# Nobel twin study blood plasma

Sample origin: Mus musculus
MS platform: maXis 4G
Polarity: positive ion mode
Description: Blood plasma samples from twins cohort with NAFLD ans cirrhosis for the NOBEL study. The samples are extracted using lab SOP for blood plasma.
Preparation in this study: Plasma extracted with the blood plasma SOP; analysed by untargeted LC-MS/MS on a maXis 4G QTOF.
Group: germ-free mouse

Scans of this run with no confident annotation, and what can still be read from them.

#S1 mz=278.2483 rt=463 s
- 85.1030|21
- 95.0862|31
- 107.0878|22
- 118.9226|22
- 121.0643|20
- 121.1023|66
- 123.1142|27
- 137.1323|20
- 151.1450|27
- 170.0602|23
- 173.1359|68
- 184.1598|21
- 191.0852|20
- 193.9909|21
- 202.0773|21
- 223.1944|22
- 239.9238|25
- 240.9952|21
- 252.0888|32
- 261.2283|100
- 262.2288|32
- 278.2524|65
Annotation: Ion C18H32NO+, likely [M+H]+ of C18H31NO; structure open. Much of the strong signal is not assigned to this ion.

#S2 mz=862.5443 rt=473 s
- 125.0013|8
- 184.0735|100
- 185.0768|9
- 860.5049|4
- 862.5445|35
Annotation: Tentative composition C44H81NO13P+. (p = 0.55).
Peak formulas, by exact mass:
125.0013 C2H6O4P+
184.0735 C5H15NO4P+
862.5445 C44H81NO13P+ (precursor)

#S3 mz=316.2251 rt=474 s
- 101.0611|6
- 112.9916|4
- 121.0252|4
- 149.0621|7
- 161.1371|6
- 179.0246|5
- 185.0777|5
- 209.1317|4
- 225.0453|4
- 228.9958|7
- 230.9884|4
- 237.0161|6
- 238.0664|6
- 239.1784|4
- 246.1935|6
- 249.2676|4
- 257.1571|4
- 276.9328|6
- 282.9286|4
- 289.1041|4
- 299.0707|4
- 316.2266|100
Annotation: The ion is C18H31NNaO2+. This ion alone may not settle the call.

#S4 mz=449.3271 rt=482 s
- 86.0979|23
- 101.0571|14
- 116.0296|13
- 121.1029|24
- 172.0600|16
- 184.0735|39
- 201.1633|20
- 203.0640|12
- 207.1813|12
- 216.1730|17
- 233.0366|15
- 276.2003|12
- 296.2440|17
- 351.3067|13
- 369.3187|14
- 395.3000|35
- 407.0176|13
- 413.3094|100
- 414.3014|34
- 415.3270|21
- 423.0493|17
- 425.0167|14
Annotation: Neutral losses: 2 H2O to 413.3094.

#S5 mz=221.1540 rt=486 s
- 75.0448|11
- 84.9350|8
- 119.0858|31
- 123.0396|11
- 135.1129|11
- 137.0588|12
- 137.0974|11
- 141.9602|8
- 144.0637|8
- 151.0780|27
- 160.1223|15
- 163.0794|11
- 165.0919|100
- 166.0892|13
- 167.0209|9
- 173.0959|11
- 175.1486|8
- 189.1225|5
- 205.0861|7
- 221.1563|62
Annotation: Tentative formulas, best first: C14H21O2+ (score 0.54, explains 35%). If C14H21O2+: assigned ions: 175.1486 C13H19+, 173.0959 C12H13O+, 165.0919 C10H13O2+, 137.0974 C9H13O+, 119.0858 C9H11+, 75.0448 C3H7O2+. Neutral losses: C4H8 to 165.0919.

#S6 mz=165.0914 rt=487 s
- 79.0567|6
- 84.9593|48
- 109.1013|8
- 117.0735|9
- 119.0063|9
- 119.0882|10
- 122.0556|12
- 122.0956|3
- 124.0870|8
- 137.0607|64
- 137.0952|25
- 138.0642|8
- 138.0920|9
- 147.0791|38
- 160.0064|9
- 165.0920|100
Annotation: Tentative composition C10H13O2+. This scan alone may not settle the call.

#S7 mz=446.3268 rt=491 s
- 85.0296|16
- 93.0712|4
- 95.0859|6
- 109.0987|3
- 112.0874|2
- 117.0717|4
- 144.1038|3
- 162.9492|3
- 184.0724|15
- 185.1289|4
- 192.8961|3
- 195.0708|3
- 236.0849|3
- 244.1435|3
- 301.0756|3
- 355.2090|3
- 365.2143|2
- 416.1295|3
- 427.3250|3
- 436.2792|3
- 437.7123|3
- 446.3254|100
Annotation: Fragments with one fitting formula: 112.0874 C5H10N3+, 95.0859 C7H11+, 93.0712 C7H9+, 85.0296 C4H5O2+.

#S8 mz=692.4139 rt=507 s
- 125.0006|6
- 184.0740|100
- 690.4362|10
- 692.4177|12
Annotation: Ion C34H63NO11P+, likely [M+H]+ of C34H62NO11P; structure open. Class: Glycerophospholipids. (p = 0.86).
Peak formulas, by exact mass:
125.0006 C2H6O4P+
184.0740 C5H15NO4P+
692.4177 C34H63NO11P+ (precursor)
